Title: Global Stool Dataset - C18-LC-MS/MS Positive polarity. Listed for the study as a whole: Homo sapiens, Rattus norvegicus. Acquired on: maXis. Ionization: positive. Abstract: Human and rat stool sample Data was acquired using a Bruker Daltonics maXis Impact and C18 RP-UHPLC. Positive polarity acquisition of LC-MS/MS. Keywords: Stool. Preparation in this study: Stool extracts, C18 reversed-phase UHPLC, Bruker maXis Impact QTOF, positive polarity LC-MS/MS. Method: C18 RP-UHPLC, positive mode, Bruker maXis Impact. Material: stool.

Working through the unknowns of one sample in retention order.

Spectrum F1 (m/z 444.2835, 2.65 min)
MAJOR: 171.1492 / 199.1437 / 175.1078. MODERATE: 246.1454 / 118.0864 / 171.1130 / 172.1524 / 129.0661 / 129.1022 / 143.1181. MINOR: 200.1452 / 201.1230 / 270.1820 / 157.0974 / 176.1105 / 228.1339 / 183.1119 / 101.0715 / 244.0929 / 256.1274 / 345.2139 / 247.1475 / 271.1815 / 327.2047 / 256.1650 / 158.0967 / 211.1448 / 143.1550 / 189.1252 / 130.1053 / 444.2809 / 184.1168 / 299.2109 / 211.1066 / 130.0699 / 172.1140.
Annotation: Ion C20H38N5O6+, likely [M+H]+ of C20H37N5O6; structure open. Confidence 0.90.
Fragment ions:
  m/z 118.0864 C5H12NO2+
  m/z 129.0661 C5H9N2O2+
  m/z 129.1022 C6H13N2O+
  m/z 143.1181 C7H15N2O+
  m/z 157.0974 C7H13N2O2+
  m/z 171.1130 C8H15N2O2+
  m/z 171.1492 C9H19N2O+
  m/z 175.1078 C7H15N2O3+
  m/z 199.1437 C10H19N2O2+
  m/z 201.1230 C9H17N2O3+
  m/z 228.1339 C10H18N3O3+
  m/z 444.2809 C20H38N5O6+ precursor
Possible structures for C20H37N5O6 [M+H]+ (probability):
  CC(NC(=O)C(NC(=O)C(N)C(C)C)C(C)C)C(=O)NCC(=O)NC(C(=O)O)C(C)C (in silico), p=0.19
  none of these, p=0.81

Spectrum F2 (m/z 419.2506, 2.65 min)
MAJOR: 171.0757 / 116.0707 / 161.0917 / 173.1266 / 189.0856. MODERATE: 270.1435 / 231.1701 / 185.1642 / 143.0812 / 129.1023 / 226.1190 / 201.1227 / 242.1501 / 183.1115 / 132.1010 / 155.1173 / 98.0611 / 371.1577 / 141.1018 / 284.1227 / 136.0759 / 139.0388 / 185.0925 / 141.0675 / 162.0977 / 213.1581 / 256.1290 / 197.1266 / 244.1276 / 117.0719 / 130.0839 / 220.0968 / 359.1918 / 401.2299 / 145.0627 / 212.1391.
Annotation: Tentatively CC(C)CC(NC(=O)C(NC(=O)C(NC(=O)C(N)CO)C(C)O)C(C)C)C(=O)O or a related isomer (C18H34N4O7, [M+H]+). Confidence 0.51.
Fragment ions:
  m/z 98.0611 C5H8NO+
  m/z 116.0707 C5H10NO2+
  m/z 129.1023 C6H13N2O+
  m/z 132.1010 C6H14NO2+
  m/z 136.0759 C8H10NO+
  m/z 139.0388 C7H7O3+
  m/z 141.1018 C7H13N2O+
  m/z 143.0812 C6H11N2O2+
  m/z 155.1173 C8H15N2O+
  m/z 161.0917 C6H13N2O3+
  m/z 171.0757 C7H11N2O3+
  m/z 173.1266 C8H17N2O2+
  m/z 183.1115 C9H15N2O2+
  m/z 185.0925 C8H13N2O3+
  m/z 185.1642 C10H21N2O+
  m/z 189.0856 C7H13N2O4+
  m/z 197.1266 C10H17N2O2+
  m/z 201.1227 C9H17N2O3+
  m/z 212.1391 C10H18N3O2+
  m/z 213.1581 C11H21N2O2+
  m/z 220.0968 C12H14NO3+
  m/z 226.1190 C10H16N3O3+
  m/z 231.1701 C11H23N2O3+
  m/z 242.1501 C11H20N3O3+
  m/z 244.1276 C10H18N3O4+
  m/z 256.1290 C11H18N3O4+
  m/z 270.1435 C12H20N3O4+
  m/z 359.1918 C15H27N4O6+ loss of C3H8O
Possible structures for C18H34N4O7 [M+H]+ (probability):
  CC(C)CC(NC(=O)C(NC(=O)C(NC(=O)C(N)CO)C(C)O)C(C)C)C(=O)O, p=0.22
  CCC(C)C(NC(=O)C(NC(=O)C(NC(=O)C(N)CO)C(C)O)C(C)C)C(=O)O (in silico), p=0.04
  none of these, p=0.74

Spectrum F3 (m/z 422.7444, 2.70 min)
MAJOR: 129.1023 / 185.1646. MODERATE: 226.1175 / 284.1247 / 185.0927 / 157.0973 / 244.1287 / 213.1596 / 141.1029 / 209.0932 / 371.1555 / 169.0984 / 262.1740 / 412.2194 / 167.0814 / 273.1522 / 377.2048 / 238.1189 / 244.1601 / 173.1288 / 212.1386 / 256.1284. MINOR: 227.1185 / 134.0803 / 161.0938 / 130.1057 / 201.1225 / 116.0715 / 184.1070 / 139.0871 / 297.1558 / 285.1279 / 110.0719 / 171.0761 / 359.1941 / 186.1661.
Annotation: Low-mass fragments fit 141.1029 C7H13N2O+, 139.0871 C7H11N2O+, 134.0803 C5H12NO3+, 116.0715 C5H10NO2+.

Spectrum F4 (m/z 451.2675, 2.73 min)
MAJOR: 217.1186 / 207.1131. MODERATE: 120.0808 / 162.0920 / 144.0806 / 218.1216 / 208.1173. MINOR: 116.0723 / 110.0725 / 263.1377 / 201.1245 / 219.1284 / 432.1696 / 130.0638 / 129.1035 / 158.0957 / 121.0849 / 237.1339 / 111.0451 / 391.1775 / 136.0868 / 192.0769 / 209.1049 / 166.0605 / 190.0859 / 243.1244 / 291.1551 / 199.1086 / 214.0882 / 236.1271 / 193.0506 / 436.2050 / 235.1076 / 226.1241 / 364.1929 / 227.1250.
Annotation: Low-mass fragments fit 144.0806 C10H10N+, 120.0808 C8H10N+. Often a marker: 120.0808 (phenylalanine immonium); isomers are possible.

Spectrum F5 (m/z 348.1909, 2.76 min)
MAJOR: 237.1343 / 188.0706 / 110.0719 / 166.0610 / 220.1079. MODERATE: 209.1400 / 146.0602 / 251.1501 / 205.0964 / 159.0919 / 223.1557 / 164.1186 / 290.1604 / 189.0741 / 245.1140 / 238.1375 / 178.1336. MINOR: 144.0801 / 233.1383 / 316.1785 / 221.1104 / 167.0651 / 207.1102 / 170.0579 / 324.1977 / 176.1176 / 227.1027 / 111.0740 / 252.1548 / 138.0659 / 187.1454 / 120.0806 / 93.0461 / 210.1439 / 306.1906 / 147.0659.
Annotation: Low-mass fragments fit 120.0806 C8H10N+. Candidate ion formulas, none certain: C18H26N3O4+ (97% of fragment height).

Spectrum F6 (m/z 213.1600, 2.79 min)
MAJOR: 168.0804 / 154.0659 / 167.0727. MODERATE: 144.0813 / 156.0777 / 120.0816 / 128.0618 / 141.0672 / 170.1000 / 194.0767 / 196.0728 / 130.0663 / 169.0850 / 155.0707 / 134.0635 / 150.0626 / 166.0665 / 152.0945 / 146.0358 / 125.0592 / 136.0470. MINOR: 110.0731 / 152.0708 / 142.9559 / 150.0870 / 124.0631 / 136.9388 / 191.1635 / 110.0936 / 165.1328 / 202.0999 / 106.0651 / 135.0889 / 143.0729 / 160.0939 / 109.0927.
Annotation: No confident match or formula.

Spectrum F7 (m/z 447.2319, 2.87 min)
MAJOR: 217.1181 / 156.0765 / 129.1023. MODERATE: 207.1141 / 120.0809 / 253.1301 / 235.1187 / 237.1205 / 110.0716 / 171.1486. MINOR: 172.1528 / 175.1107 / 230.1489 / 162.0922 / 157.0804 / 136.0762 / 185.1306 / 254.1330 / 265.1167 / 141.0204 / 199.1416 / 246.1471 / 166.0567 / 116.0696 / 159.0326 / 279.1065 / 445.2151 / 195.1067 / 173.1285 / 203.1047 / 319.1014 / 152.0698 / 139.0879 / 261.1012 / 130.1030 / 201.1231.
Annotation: Low-mass fragments fit 136.0762 C8H10NO+, 120.0809 C8H10N+, 116.0696 C5H10NO2+. Often a marker: 120.0809 (phenylalanine immonium); isomers are possible.

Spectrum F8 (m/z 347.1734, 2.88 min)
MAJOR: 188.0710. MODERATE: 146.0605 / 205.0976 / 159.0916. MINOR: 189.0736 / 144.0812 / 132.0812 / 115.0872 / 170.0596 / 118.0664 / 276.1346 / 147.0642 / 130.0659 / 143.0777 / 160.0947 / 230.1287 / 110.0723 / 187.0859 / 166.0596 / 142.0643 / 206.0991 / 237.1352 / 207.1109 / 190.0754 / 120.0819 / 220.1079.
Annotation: [M+H]+ of C17H22N4O4; probably CC(N)C(=O)NC(C)C(=O)NC(Cc1c[nH]c2ccccc12)C(=O)O or a near isomer. Confidence 0.74.
Fragment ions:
  m/z 115.0872 C5H11N2O+
  m/z 132.0812 C9H10N+
  m/z 144.0812 C10H10N+
  m/z 146.0605 C9H8NO+
  m/z 159.0916 C10H11N2+
  m/z 170.0596 C11H8NO+
  m/z 188.0710 C11H10NO2+
  m/z 205.0976 C11H13N2O2+
Possible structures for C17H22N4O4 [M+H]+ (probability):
  CC(N)C(=O)NC(C)C(=O)NC(Cc1c[nH]c2ccccc12)C(=O)O, p=0.74
  none of these, p=0.26

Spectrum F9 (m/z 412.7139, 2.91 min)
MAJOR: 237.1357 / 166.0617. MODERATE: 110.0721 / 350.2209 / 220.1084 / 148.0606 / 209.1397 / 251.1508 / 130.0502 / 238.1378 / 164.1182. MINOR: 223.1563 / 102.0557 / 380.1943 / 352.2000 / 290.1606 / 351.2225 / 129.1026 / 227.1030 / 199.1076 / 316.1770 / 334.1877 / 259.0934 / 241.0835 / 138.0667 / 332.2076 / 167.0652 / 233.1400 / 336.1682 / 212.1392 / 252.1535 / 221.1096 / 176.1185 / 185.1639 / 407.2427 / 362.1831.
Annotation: Low-mass fragments fit 129.1026 C6H13N2O+, 102.0557 C4H8NO2+.

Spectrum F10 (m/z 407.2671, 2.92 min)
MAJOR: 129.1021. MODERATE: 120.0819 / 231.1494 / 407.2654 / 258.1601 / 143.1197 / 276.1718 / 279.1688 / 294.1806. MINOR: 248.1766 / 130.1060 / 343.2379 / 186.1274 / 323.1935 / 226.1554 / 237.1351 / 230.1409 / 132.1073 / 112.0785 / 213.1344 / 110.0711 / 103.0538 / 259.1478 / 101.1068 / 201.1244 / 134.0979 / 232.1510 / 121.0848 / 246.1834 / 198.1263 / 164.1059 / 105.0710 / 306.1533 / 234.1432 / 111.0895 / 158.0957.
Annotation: Tentatively Lys-Phe-Leu, CC(C)CC(NC(=O)C(Cc1ccccc1)NC(=O)C(N)CCCCN)C(=O)O or a related isomer (C21H34N4O4, [M+H]+). Confidence 0.52.
Fragment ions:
  m/z 101.1068 C5H13N2+
  m/z 103.0538 C8H7+
  m/z 110.0711 C5H8N3+
  m/z 129.1021 C6H13N2O+
  m/z 186.1274 C13H16N+
  m/z 201.1244 C9H17N2O3+
  m/z 213.1344 C9H17N4O2+
  m/z 226.1554 C11H20N3O2+
  m/z 231.1494 C14H19N2O+
  m/z 237.1351 C11H17N4O2+
  m/z 258.1601 C15H20N3O+
  m/z 279.1688 C15H23N2O3+
  m/z 294.1806 C15H24N3O3+
  m/z 323.1935 C17H27N2O4+ loss of C4H8N2
  m/z 407.2654 C21H35N4O4+ precursor
Possible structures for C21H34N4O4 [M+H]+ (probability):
  Lys-Phe-Leu, CC(C)CC(NC(=O)C(Cc1ccccc1)NC(=O)C(N)CCCCN)C(=O)O, p=0.21
  Lys-Phe-Ile, CCC(C)C(NC(=O)C(Cc1ccccc1)NC(=O)C(N)CCCCN)C(=O)O, p=0.08
  none of these, p=0.71

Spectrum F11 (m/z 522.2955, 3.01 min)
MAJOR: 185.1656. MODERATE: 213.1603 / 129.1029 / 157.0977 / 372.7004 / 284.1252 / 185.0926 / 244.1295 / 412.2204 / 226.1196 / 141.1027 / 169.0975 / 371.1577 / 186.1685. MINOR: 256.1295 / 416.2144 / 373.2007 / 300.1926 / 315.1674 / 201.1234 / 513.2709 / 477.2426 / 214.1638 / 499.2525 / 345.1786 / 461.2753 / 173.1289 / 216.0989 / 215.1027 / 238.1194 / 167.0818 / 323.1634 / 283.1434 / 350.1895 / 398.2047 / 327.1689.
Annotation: Low-mass fragments fit 141.1027 C7H13N2O+, 129.1029 C6H13N2O+.

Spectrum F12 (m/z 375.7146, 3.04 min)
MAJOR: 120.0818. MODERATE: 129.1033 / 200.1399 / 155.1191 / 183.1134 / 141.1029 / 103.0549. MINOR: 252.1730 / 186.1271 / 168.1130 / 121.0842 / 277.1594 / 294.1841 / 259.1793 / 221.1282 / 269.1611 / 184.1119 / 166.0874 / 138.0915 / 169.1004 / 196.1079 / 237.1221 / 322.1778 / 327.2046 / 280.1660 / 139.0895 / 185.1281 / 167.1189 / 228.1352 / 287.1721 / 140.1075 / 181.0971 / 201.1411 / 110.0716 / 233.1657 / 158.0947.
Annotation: Low-mass fragments fit 141.1029 C7H13N2O+, 103.0549 C8H7+.

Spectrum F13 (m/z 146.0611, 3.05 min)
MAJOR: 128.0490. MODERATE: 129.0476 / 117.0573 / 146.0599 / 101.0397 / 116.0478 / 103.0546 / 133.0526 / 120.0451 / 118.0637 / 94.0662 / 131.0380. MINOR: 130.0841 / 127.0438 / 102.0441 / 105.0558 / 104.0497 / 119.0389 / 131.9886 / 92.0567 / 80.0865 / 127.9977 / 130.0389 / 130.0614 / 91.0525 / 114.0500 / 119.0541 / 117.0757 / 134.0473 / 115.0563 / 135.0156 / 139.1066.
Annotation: Tentative composition C9H8NO+. Confidence 0.88.
Fragment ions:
  m/z 103.0546 C8H7+ loss of HNCO
  m/z 104.0497 C7H6N+ loss of C2H2O
  m/z 118.0637 C8H8N+ loss of CO
  m/z 120.0451 C7H6NO+ loss of C2H2
  m/z 128.0490 C9H6N+ loss of H2O
  m/z 146.0599 C9H8NO+ precursor

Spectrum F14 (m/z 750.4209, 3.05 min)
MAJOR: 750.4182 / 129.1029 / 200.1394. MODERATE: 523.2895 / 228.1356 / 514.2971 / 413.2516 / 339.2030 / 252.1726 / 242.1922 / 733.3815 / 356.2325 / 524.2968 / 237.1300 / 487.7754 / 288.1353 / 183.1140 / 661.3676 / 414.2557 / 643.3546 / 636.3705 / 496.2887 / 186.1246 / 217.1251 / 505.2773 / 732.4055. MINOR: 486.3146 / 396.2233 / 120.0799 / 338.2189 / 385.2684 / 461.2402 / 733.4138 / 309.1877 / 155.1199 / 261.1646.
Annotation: Precursor loses H2O to 732.4055. Low-mass fragments fit 129.1029 C6H13N2O+.

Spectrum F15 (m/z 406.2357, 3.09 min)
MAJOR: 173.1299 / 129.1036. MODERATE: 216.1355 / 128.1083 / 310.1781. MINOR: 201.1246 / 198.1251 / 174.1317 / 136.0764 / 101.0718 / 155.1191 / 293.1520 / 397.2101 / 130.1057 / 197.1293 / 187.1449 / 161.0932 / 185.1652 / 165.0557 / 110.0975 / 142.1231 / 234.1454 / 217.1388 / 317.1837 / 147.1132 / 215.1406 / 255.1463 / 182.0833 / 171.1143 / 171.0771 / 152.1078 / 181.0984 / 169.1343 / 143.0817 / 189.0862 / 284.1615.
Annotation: Low-mass fragments fit 136.0764 C8H10NO+, 101.0718 C4H9N2O+.
